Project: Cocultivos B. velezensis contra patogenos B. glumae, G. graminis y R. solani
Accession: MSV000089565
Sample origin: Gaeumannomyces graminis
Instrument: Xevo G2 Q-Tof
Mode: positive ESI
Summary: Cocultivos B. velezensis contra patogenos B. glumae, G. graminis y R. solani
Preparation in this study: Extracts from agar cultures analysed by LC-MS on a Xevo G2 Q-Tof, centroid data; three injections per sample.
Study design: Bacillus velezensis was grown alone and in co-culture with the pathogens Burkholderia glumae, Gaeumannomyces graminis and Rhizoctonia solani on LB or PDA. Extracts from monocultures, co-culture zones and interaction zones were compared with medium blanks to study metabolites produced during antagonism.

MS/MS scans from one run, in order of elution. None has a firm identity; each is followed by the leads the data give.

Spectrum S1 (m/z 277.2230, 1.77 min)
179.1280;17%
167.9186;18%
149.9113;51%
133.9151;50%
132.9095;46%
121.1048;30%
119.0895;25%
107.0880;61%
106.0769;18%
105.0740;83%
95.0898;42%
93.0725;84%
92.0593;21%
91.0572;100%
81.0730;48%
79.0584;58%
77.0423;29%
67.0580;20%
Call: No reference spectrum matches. No confident formula.

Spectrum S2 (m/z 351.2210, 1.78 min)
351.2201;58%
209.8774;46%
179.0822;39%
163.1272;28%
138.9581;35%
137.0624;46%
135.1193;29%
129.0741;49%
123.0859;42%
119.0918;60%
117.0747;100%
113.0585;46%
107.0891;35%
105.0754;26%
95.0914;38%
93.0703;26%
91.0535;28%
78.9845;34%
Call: Best ion formula, uncertain: C20H31O5+. A better scan would help confirm this. Some main peaks are unassigned, so the spectrum may be mixed.

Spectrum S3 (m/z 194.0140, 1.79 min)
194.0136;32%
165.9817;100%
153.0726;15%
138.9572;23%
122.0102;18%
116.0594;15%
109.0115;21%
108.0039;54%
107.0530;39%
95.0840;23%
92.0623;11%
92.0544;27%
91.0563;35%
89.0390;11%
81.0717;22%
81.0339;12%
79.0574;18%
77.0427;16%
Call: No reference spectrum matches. No confident formula. Losses from the precursor: C2H4 to 165.9817. Fragments with one fitting formula: 89.0390 C7H5+.

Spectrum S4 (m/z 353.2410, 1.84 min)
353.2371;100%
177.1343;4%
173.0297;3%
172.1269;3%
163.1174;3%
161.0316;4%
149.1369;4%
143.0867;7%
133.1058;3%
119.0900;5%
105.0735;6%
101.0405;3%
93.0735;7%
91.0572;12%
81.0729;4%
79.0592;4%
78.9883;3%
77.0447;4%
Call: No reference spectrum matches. No confident formula. Fragments with one fitting formula: 143.0867 C11H11+.

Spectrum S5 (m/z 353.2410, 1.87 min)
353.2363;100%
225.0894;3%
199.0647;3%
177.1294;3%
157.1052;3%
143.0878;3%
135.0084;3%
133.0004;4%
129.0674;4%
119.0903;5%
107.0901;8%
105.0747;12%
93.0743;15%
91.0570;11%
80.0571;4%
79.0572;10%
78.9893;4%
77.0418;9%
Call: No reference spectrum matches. No confident formula.

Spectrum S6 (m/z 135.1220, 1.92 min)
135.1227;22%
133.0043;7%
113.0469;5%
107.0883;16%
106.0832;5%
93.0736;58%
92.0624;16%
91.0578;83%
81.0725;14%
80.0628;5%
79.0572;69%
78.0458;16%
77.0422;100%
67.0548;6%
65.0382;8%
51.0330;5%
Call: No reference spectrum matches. No confident formula. Losses from the precursor: C3H6 to 93.0736.

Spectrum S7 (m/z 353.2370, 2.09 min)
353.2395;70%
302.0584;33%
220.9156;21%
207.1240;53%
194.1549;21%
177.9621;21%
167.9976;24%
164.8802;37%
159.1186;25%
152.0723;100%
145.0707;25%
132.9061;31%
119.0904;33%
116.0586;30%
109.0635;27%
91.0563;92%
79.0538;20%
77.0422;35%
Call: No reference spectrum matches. No confident formula. Fragments with one fitting formula: 159.1186 C12H15+, 152.0723 C8H10NO2+.

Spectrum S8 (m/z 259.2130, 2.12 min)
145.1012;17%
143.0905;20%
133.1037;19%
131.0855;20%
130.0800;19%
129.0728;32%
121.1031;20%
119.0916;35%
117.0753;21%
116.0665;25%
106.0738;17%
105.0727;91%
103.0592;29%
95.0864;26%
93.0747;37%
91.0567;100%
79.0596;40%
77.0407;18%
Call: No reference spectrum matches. No confident formula.

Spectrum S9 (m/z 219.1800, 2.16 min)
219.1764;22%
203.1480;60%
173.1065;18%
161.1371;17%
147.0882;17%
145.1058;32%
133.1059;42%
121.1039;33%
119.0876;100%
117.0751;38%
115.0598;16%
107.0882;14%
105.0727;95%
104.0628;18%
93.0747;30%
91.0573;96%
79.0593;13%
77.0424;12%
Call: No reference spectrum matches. No confident formula.

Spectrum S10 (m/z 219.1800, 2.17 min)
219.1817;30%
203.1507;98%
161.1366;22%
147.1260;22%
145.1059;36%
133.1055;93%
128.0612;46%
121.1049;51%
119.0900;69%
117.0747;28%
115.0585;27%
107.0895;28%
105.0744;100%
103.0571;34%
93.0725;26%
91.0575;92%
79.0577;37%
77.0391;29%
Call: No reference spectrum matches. No confident formula.

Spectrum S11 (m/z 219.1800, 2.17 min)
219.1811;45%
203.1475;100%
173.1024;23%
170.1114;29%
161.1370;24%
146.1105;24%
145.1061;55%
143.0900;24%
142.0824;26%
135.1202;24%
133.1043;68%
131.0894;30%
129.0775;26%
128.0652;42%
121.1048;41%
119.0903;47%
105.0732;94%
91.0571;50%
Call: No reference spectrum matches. No confident formula.

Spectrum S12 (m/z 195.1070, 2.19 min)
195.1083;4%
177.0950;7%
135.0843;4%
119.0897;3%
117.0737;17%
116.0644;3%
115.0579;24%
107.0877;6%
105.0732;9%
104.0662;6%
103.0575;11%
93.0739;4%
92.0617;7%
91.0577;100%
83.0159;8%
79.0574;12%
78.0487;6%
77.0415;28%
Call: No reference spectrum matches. Tentative formulas, best first: C8H19O3S+, score 0.18.

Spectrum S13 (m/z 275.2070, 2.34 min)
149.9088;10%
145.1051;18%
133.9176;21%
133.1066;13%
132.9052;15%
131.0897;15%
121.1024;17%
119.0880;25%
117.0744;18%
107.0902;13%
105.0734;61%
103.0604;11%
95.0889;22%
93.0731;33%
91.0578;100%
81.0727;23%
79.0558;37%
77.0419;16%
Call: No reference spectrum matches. No confident formula.

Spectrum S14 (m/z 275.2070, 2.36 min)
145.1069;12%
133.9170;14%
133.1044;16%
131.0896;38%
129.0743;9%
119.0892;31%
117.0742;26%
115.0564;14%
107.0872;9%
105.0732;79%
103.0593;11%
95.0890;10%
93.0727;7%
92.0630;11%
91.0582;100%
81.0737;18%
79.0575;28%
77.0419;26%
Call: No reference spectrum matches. Tentative formulas, best first: C15H31O2S+, score 0.38.

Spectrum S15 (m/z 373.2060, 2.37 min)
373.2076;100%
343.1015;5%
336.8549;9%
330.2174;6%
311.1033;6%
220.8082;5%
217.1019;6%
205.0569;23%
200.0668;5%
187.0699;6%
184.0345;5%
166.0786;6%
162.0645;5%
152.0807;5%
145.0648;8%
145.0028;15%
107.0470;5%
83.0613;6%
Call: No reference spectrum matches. No confident formula. Fragments with one fitting formula: 83.0613 C4H7N2+.

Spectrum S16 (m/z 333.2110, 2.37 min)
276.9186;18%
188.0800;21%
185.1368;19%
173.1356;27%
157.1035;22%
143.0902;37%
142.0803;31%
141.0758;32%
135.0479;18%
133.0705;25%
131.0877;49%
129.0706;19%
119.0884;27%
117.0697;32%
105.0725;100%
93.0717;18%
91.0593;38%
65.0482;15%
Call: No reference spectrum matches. No confident formula. Fragments with one fitting formula: 129.0706 C10H9+.

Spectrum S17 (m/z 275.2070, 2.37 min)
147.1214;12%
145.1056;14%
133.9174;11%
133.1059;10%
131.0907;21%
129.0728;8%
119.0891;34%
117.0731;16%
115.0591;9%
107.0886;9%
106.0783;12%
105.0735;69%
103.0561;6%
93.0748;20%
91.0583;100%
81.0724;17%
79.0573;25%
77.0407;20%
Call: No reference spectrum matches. Tentative formulas, best first: C15H31O2S+, score 0.28.

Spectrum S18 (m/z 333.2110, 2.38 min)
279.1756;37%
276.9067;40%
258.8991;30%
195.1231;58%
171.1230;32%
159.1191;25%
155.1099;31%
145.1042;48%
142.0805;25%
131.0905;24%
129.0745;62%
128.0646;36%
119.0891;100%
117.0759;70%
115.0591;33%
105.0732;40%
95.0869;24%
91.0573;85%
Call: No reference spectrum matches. No confident formula. Fragments with one fitting formula: 95.0869 C7H11+.

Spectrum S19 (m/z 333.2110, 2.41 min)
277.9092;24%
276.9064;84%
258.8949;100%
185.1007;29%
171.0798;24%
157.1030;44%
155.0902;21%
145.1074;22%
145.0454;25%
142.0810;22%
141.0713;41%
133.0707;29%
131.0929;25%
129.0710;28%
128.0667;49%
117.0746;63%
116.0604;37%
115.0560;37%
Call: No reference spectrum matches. No confident formula. Fragments with one fitting formula: 157.1030 C12H13+, 141.0713 C11H9+, 129.0710 C10H9+.

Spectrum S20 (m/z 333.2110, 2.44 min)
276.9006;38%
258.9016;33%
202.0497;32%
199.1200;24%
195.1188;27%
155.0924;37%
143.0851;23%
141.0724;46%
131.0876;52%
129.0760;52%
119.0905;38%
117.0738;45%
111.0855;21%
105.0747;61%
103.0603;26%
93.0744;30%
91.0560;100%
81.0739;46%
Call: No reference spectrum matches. No confident formula.

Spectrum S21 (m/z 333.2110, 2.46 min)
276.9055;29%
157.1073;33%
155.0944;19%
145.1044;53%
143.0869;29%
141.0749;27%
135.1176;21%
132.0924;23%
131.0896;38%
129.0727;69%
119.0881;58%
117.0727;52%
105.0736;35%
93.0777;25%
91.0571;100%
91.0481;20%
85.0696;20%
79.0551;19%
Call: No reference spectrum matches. No confident formula. Fragments with one fitting formula: 143.0869 C11H11+, 135.1176 C10H15+, 79.0551 C6H7+.

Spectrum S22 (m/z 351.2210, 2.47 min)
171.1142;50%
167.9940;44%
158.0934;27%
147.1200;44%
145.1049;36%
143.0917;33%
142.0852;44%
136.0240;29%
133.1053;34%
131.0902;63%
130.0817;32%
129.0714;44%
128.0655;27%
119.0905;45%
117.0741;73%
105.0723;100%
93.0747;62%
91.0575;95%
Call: Best ion formula, uncertain: C20H31O5+. Some main peaks are unassigned, so the spectrum may be mixed.

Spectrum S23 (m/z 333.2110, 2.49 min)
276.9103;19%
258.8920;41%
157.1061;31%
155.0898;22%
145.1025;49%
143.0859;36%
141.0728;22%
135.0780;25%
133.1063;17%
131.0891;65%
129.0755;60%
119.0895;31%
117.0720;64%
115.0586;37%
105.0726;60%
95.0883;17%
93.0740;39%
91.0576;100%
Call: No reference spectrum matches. No confident formula. Fragments with one fitting formula: 145.1025 C11H13+, 143.0859 C11H11+.

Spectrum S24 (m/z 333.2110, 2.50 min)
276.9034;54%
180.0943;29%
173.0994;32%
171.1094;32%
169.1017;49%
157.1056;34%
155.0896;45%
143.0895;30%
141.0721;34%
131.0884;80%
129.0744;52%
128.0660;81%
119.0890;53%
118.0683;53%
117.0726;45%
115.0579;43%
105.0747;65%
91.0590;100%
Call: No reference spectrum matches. No confident formula. Fragments with one fitting formula: 169.1017 C13H13+.

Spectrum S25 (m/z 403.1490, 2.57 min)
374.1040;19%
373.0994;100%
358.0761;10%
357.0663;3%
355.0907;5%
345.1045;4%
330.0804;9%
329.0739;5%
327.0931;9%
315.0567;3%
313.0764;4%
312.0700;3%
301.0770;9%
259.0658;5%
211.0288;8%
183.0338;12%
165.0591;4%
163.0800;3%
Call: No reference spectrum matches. Tentative formulas, best first: C24H20FN2O3+, score 0.09.
